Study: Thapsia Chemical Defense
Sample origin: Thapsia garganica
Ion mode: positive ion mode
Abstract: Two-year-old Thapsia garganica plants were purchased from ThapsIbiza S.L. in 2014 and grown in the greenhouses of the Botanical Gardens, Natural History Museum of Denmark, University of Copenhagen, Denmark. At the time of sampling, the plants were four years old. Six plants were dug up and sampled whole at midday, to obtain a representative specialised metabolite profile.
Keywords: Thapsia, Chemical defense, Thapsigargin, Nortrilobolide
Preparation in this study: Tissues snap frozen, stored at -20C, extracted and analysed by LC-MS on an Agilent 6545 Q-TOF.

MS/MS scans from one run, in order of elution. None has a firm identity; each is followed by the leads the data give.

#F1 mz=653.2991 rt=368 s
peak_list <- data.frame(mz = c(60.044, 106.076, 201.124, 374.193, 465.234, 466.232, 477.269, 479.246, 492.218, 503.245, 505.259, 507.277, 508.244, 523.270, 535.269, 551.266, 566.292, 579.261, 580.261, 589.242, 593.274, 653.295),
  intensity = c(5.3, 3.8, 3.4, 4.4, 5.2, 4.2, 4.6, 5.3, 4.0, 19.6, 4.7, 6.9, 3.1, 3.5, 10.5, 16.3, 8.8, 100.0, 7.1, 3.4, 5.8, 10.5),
  annotation = c("C2H6NO+", NA, NA, NA, NA, "C26H32N3O5+", NA, NA, NA, NA, NA, NA, NA, NA, NA, "C33H35N4O4+", "C36H40NO5+ (CHN3O2 lost)", "C34H35N4O5+ (C3H6O2 lost)", NA, NA, "C35H37N4O5+ (C2H4O2 lost)", "precursor"))
Assignment: Best ion formula, uncertain: C37H41N4O7+. Confidence 0.68.
Chance of each structure for C37H40N4O7 [M+H]+: C=Cc1c2[nH]c(c1C)C=C1N=C(C(=C(O)C(=O)OC)C3=NC(=CC4=NC(=C2)C(C)=C4CC)C(C)=C3C(=O)OC)C(CCC(=O)OC)C1C (0.12) | C=Cc1c(C)c2cc3nc(c4c5nc(cc6[nH]c(cc1[nH]2)c(C)c6CC)C(C)=C5C(=O)OC4(OC)C(=O)OC)C(CCC(=O)OC)C3C (0.07) | C=CC1=C(C)C2=NC1=CC1=NC(=C(CC)C1=CO)C=C1N=C(C(CC(=O)OC)=C3NC(=C2)C(C)C3CCC(=O)OC)C(C(=O)OC)=C1C (0.05) | something else (0.76)

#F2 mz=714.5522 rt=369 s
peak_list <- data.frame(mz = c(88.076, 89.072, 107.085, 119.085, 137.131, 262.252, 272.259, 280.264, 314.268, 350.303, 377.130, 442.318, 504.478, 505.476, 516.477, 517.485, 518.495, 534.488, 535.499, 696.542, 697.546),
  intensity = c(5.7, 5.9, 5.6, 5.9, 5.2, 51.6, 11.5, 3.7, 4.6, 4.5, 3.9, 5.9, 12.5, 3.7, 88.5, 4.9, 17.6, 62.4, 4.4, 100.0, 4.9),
  annotation = c("C4H10NO+", NA, "C8H11+", "C9H11+", NA, "C18H32N+", "C16H34NO2+", NA, "C18H36NO3+", "C22H40NO2+", NA, "C24H44NO6+", "C33H62NO2+", NA, "C34H62NO2+", NA, "C34H64NO2+", "C34H64NO3+", NA, "C40H74NO8+ (H2O lost)", NA))
Assignment: A weak lead: HexCer 34:2;O3, C40H75NO9, [M+H]+. Confidence 0.58.

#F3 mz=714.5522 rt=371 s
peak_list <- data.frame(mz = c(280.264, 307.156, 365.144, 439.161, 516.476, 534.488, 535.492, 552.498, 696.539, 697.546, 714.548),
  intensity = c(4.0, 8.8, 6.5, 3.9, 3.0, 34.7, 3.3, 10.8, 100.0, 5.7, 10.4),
  annotation = c(NA, NA, NA, NA, NA, "C34H64NO3+", NA, "C34H66NO4+", "C40H74NO8+ (H2O lost)", NA, "precursor"))
Assignment: A weak lead: HexCer 34:2;O3, C40H75NO9, [M+H]+. Confidence 0.67.

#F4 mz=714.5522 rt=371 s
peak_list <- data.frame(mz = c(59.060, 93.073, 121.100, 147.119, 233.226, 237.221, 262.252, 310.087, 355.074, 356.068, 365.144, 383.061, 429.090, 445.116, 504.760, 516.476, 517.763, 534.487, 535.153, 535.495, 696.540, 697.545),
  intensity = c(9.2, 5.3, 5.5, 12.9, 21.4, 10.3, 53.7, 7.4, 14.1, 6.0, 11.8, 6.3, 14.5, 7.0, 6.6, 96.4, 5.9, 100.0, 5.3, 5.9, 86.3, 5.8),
  annotation = c(NA, NA, "C9H13+", NA, "C17H29+", "C16H29O+", "C18H32N+", NA, NA, NA, NA, NA, NA, NA, NA, "C34H62NO2+", NA, "C34H64NO3+", NA, NA, "C40H74NO8+ (H2O lost)", NA))
Assignment: A weak lead: HexCer 34:2;O3, C40H75NO9, [M+H]+. Confidence 0.57.

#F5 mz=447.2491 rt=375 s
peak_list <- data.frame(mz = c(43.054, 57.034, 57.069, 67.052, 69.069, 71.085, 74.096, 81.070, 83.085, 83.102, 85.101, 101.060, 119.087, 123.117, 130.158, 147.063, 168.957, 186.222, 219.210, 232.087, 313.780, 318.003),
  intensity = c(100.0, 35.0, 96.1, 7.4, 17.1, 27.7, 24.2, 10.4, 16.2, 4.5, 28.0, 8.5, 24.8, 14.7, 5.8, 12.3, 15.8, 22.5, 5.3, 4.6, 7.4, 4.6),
  annotation = c("C3H7+", "C3H5O+", "C4H9+", NA, "C5H9+", "C5H11+", NA, "C6H9+", "C6H11+", NA, "C6H13+", "C5H9O2+", NA, "C9H15+", NA, NA, NA, NA, "C16H27+", NA, NA, NA))
Assignment: [M+Na]+ of C20H41O7P; a weak lead is CCCCCCCCCCCCCCCC(=O)OCC(O)COP(=O)(O)OC or something close to it. Likely class: Glycerophospholipids. This scan alone may not settle the call. Confidence 0.53.
Chance of each structure for C20H41O7P [M+Na]+: CCCCCCCCCCCCCCCC(=O)OCC(O)COP(=O)(O)OC (0.53) | CCCCCCCCCCCCCCCC(=O)OC(CO)COP(=O)(O)OC (in silico) (0.04) | something else (0.43)

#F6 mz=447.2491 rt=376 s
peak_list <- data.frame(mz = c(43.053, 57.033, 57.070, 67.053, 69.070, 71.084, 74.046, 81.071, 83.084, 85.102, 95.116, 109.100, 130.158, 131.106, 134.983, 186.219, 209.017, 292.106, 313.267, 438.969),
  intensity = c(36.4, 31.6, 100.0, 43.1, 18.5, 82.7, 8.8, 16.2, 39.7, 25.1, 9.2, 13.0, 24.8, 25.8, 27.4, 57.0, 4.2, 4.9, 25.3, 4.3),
  annotation = c("C3H7+", "C3H5O+", "C4H9+", NA, "C5H9+", "C5H11+", NA, "C6H9+", NA, "C6H13+", NA, "C8H13+", NA, "C7H15O2+", "C3H4O4P+", NA, "C4H11NaO6P+", NA, NA, NA))
Assignment: [M+Na]+ of C20H41O7P; a weak lead is CCCCCCCCCCCCCCCC(=O)OCC(O)COP(=O)(O)OC or something close to it. Likely class: Glycerophospholipids. This scan alone may not settle the call. Confidence 0.53.
Chance of each structure for C20H41O7P [M+Na]+: CCCCCCCCCCCCCCCC(=O)OCC(O)COP(=O)(O)OC (0.53) | CCCCCCCCCCCCCCCC(=O)OC(CO)COP(=O)(O)OC (in silico) (0.04) | something else (0.43)

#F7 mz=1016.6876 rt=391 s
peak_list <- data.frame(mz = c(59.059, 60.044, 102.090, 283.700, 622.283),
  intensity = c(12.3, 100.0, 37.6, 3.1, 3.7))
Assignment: Best ion formula, uncertain: C54H98NO16+. Confidence 0.54.

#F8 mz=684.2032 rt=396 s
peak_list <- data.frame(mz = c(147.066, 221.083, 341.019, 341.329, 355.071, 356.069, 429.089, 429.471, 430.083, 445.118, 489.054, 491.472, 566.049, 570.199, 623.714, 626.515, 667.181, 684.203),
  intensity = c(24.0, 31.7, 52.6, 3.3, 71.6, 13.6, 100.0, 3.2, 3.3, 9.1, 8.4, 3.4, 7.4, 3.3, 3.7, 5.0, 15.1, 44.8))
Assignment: Reads as siloxane background ion. Confidence 0.95.

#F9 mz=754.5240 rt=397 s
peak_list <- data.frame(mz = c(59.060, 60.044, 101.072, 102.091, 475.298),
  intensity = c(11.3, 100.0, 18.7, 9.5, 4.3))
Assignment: Small ions: 101.072 C4H9N2O+, 60.044 C2H6NO+, 59.060 C2H7N2+. No formula scored well. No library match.

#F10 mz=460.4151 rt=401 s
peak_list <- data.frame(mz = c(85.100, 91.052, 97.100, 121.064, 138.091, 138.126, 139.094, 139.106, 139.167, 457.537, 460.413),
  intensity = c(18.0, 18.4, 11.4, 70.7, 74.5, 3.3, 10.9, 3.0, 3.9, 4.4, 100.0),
  annotation = c("C6H13+", NA, "C7H13+", "C8H9O+", "C8H12NO+", NA, NA, NA, NA, NA, "precursor"))
Assignment: Ion C30H54NO2+, likely [M+H]+ of C30H53NO2; structure open. This scan alone may not settle the call. Confidence 0.91.
Chance of each structure for C30H53NO2 [M+H]+: N-Docosanoyltyramine, CCCCCCCCCCCCCCCCCCCCCC(=O)NCCc1ccc(O)cc1 (0.30) | something else (0.70)

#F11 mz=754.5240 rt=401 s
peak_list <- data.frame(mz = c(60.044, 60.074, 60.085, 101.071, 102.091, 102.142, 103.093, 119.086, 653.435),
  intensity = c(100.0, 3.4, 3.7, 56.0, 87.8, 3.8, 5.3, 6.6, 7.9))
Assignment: Small ions: 119.086 C9H11+, 101.071 C4H9N2O+, 60.044 C2H6NO+. No formula scored well. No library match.

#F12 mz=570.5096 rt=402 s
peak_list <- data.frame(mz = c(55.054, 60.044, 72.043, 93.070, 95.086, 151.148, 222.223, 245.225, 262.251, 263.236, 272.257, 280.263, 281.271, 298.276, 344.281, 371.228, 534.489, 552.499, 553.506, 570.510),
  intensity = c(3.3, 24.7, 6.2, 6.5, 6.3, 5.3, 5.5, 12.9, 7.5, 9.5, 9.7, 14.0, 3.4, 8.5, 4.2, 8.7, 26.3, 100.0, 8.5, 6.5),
  annotation = c(NA, "C2H6NO+", "C3H6NO+", "C7H9+", "C7H11+", "C11H19+", NA, "C18H29+", "C18H32N+", "C18H31O+", "C16H34NO2+", "C18H34NO+", NA, NA, NA, NA, "C34H64NO3+ (2 H2O lost)", "C34H66NO4+ (H2O lost)", NA, "precursor"))
Assignment: A weak lead: Cer 34:1;O4, C34H67NO5, [M+H]+. Confidence 0.63.

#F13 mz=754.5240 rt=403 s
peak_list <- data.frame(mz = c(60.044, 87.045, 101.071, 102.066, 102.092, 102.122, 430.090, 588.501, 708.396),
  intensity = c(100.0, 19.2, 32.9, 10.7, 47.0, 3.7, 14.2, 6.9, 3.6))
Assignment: Small ions: 102.092 C5H12NO+, 101.071 C4H9N2O+, 60.044 C2H6NO+. No formula scored well. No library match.

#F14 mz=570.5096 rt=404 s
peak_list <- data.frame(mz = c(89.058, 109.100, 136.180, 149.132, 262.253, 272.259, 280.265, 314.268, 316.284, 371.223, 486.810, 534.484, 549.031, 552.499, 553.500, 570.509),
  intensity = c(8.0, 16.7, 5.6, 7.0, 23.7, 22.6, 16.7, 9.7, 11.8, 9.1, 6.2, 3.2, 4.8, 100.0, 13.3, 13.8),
  annotation = c(NA, "C8H13+", NA, "C11H17+", "C18H32N+", "C16H34NO2+", "C18H34NO+", "C18H36NO3+", "C18H38NO3+", NA, NA, NA, NA, "C34H66NO4+ (H2O lost)", NA, "precursor"))
Assignment: A weak lead: Cer 34:1;O4, C34H67NO5, [M+H]+. Confidence 0.61.

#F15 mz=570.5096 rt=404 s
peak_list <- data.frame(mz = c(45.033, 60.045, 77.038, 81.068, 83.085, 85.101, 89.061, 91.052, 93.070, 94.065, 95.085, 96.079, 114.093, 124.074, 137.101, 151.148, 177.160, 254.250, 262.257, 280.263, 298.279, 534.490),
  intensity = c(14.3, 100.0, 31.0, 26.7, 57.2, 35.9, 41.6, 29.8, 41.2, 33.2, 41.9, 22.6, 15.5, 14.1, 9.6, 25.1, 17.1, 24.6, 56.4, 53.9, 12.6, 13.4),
  annotation = c("C2H5O+", "C2H6NO+", "C6H5+", NA, "C6H11+", "C6H13+", NA, NA, "C7H9+", "C6H8N+", "C7H11+", NA, NA, NA, NA, "C11H19+", NA, NA, NA, "C18H34NO+", NA, "C34H64NO3+ (2 H2O lost)"))
Assignment: A weak lead: Cer 34:1;O4, C34H67NO5, [M+H]+. Confidence 0.56.

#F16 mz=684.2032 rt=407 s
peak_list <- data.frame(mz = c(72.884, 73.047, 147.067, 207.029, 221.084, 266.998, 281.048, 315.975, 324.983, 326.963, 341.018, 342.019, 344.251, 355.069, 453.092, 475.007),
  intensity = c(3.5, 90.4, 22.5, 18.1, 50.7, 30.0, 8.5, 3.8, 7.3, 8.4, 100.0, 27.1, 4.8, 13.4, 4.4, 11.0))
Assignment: Reads as siloxane background ion. Confidence 0.95.

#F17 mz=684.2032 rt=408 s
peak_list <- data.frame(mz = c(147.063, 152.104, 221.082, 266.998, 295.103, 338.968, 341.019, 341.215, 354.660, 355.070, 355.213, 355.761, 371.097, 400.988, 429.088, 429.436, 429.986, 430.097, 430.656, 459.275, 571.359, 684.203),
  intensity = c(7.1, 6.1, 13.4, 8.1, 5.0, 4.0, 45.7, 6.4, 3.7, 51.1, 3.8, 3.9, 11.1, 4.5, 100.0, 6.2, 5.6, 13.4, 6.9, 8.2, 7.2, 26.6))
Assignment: Reads as siloxane background ion. Confidence 0.95.

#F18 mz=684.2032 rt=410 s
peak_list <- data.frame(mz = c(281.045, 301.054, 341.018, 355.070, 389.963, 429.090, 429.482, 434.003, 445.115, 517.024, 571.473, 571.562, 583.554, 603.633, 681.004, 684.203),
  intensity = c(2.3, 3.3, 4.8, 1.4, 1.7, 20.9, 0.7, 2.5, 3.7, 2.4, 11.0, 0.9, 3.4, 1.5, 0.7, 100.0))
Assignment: Reads as siloxane background ion. This scan alone may not settle the call. Confidence 0.93.

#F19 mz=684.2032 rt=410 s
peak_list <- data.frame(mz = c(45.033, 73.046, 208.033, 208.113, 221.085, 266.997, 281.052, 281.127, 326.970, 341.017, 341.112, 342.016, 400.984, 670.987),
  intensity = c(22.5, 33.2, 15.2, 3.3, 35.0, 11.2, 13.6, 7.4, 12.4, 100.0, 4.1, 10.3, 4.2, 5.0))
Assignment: Reads as siloxane background ion. This scan alone may not settle the call. Confidence 0.93.

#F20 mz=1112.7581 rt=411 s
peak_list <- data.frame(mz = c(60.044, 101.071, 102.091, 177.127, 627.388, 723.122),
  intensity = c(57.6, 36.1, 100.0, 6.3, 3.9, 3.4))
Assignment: Small ions: 101.071 C4H9N2O+, 60.044 C2H6NO+. No formula scored well. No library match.

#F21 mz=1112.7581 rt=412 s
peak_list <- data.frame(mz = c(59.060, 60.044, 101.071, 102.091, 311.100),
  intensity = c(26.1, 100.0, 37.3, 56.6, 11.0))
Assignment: Small ions: 101.071 C4H9N2O+, 60.044 C2H6NO+, 59.060 C2H7N2+. No formula scored well. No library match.

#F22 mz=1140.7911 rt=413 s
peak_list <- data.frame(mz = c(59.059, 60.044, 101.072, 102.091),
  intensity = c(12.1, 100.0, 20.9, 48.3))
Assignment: Small ions: 101.072 C4H9N2O+, 60.044 C2H6NO+, 59.059 C2H7N2+. No formula scored well. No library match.
